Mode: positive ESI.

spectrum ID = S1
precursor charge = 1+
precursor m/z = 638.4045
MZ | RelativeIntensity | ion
86.096 | 11 | C5H12N+
104.107 | 6 | C5H14NO+
184.073 | 100 | C5H15NO4P+
185.077 | 17 | 
Assignment: Tentatively the lipid PC 23:1;O2 (C31H60NO10P, [M+H]+). (p = 0.62). Elutes at 7.9 min.

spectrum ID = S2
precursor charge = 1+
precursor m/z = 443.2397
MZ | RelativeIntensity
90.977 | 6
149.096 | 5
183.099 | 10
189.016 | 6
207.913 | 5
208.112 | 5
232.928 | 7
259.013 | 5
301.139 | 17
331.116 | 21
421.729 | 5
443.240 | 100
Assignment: The ion is C24H36NaO6+. Elutes at 7.9 min.

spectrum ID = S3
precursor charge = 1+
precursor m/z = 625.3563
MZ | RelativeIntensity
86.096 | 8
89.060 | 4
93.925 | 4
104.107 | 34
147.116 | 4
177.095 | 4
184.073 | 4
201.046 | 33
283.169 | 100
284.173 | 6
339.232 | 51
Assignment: Low-mass fragments fit 104.107 C5H14NO+, 86.096 C5H12N+. Elutes at 8.0 min.

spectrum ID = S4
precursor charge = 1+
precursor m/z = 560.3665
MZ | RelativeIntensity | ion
71.085 | 5 | C5H11+
85.102 | 4 | C6H13+
86.096 | 15 | C5H12N+
89.060 | 7 | 
104.107 | 100 | C5H14NO+
146.982 | 16 | C2H5NaO4P+
260.229 | 4 | 
353.154 | 5 | 
355.323 | 7 | 
379.128 | 4 | 
443.000 | 4 | 
501.289 | 29 | 
534.903 | 5 | 
Assignment: Probably LPC 19:0, C27H56NO7P, as [M+Na]+. (p = 0.87). Elutes at 8.0 min.

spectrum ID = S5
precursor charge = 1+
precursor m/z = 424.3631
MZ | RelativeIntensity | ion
57.070 | 27 | C4H9+
71.086 | 27 | C5H11+
85.101 | 24 | C6H13+
89.060 | 100 | 
90.977 | 31 | 
133.086 | 47 | 
177.112 | 6 | 
220.935 | 22 | 
239.148 | 22 | C10H23O6+
288.919 | 6 | 
305.724 | 4 | 
407.337 | 17 | C22H47O6+
Assignment: Tentatively Laureth-5, CCCCCCCCCCCCOCCOCCOCCOCCOCCO or a related isomer (C22H46O6, [M+NH4]+). (p = 0.57). Elutes at 8.0 min.
Ranked candidates for C22H46O6 [M+NH4]+: Laureth-5, CCCCCCCCCCCCOCCOCCOCCOCCOCCO: 0.57; CCCCCCCCCCC(C)OCCOCCOCCOCCOCCO: 0.11; none of these: 0.32

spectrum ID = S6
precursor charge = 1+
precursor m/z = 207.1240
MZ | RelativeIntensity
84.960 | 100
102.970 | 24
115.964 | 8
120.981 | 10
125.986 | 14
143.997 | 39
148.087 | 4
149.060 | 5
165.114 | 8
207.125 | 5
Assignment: Tentative composition C10H15N4O+. This ion alone may not settle the call. Much of the strong signal is not assigned to this ion. Elutes at 8.1 min.

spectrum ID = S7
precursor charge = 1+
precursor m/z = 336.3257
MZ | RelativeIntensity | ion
55.055 | 28 | C4H7+
57.070 | 42 | C4H9+
67.055 | 57 | C5H7+
69.070 | 60 | C5H9+
71.086 | 34 | C5H11+
81.070 | 100 | C6H9+
83.086 | 56 | C6H11+
85.101 | 21 | C6H13+
89.060 | 12 | 
91.054 | 9 | C7H7+
93.070 | 21 | C7H9+
95.086 | 82 | C7H11+
97.065 | 9 | C6H9O+
97.101 | 60 | C7H13+
100.076 | 23 | C5H10NO+
105.070 | 8 | C8H9+
107.086 | 20 | C8H11+
109.101 | 67 | C8H13+
111.080 | 9 | C7H11O+
111.117 | 12 | C8H15+
114.091 | 9 | C6H12NO+
119.086 | 10 | C9H11+
121.101 | 40 | C9H13+
123.117 | 35 | C9H15+
133.101 | 27 | C10H13+
135.117 | 25 | C10H15+
147.117 | 22 | C11H15+
149.133 | 10 | C11H17+
151.096 | 12 | 
151.147 | 10 | C11H19+
161.133 | 10 | C12H17+
175.149 | 7 | C13H19+
301.289 | 30 | C22H37+
319.300 | 79 | C22H39O+
320.303 | 8 | 
336.326 | 21 | precursor
Assignment: Tentatively the lipid FA 22:2 amide (C22H41NO, [M+H]+). (p = 0.91). Elutes at 8.1 min.

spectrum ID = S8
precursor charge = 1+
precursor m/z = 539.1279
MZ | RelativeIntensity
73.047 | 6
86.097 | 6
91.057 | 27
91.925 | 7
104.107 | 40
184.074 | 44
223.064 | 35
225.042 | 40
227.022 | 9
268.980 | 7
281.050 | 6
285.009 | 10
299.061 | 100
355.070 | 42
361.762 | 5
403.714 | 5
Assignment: Reads as siloxane background ion. (p = 0.95). Elutes at 8.2 min.

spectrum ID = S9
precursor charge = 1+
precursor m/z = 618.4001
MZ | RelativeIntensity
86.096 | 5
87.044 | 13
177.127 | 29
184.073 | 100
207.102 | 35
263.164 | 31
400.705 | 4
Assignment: Candidate ion formulas, none certain: C35H56NO8+ (89% of fragment height). Assuming C35H56NO8+: fragment formulas: 263.164 C16H23O3+, 207.102 C12H15O3+, 177.127 C12H17O+, 87.044 C4H7O2+, 86.096 C5H12N+. Elutes at 8.3 min.

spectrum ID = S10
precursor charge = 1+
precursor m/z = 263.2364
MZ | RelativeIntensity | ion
55.055 | 9 | C4H7+
57.070 | 6 | C4H9+
58.065 | 7 | 
67.054 | 83 | C5H7+
69.070 | 14 | C5H9+
71.086 | 7 | C5H11+
81.070 | 100 | C6H9+
83.085 | 24 | C6H11+
91.054 | 8 | C7H7+
93.070 | 26 | C7H9+
95.086 | 97 | C7H11+
97.101 | 10 | C7H13+
107.086 | 7 | C8H11+
109.101 | 54 | C8H13+
111.118 | 7 | C8H15+
121.101 | 10 | C9H13+
123.117 | 33 | C9H15+
133.101 | 15 | C10H13+
135.117 | 10 | C10H15+
137.133 | 9 | C10H17+
147.117 | 12 | C11H15+
149.133 | 10 | C11H17+
151.148 | 10 | C11H19+
161.132 | 12 | C12H17+
163.148 | 10 | C12H19+
175.148 | 9 | C13H19+
177.126 | 7 | 
200.921 | 5 | 
245.226 | 26 | C18H29+
263.237 | 89 | precursor
Assignment: The ion is C18H31O+. Likely class: Fatty Acyls. (p = 1.00). Elutes at 8.3 min.

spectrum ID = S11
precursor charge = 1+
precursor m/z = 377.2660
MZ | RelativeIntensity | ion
69.070 | 7 | C5H9+
89.059 | 6 | 
91.903 | 6 | 
91.922 | 5 | 
152.840 | 7 | 
217.120 | 8 | C12H18NaO2+
377.268 | 100 | precursor
Assignment: Tentative composition C21H38NaO4+. (p = 0.50). Elutes at 8.3 min.

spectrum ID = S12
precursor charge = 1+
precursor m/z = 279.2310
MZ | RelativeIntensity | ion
57.070 | 5 | C4H9+
67.055 | 37 | C5H7+
69.070 | 10 | C5H9+
79.922 | 5 | 
80.948 | 41 | 
81.070 | 78 | C6H9+
90.976 | 10 | 
95.085 | 68 | C7H11+
107.086 | 6 | C8H11+
109.101 | 39 | C8H13+
119.105 | 5 | 
123.117 | 30 | C9H15+
124.086 | 6 | 
137.132 | 9 | C10H17+
149.023 | 100 | 
204.044 | 30 | 
219.057 | 8 | 
279.231 | 31 | precursor
Assignment: The ion is C18H31O2+. (p = 0.99). Elutes at 8.4 min.

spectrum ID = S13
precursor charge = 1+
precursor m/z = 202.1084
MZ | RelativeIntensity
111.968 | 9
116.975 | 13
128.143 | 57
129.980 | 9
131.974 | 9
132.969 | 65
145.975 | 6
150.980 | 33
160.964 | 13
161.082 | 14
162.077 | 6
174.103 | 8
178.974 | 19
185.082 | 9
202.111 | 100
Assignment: Precursor loses NH3 to 185.082. Low-mass fragments fit 162.077 C7H8N5+, 161.082 C8H9N4+. Elutes at 8.4 min.

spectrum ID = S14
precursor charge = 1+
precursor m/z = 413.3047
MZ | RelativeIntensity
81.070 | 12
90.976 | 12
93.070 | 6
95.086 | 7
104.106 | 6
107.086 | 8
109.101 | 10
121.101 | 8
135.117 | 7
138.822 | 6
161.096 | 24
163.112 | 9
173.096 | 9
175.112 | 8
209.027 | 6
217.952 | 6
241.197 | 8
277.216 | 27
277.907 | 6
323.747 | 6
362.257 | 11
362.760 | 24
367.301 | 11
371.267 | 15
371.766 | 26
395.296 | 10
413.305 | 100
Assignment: The ion is C27H41O3+. Elutes at 8.4 min.

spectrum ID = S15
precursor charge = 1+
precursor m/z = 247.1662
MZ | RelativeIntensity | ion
124.087 | 100 | C6H10N3+
149.012 | 5 | 
Assignment: The ion is C12H19N6+. This scan alone may not settle the call. (p = 0.97). Elutes at 8.5 min.

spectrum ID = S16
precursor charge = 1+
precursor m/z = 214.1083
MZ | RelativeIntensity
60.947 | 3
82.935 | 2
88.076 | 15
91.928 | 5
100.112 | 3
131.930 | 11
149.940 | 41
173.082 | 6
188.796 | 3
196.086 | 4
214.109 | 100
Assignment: Low-mass fragments fit 173.082 C9H9N4+, 100.112 C6H14N+, 88.076 C4H10NO+. Elutes at 8.5 min.

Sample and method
Organism: Homo sapiens
Acquired on: Q Exactive
This injection: dose: dilution factor 1; material: serum (NIST SRM 1950); method: Kinetex 2.6 um C18; extract: 80% ethanol
Project: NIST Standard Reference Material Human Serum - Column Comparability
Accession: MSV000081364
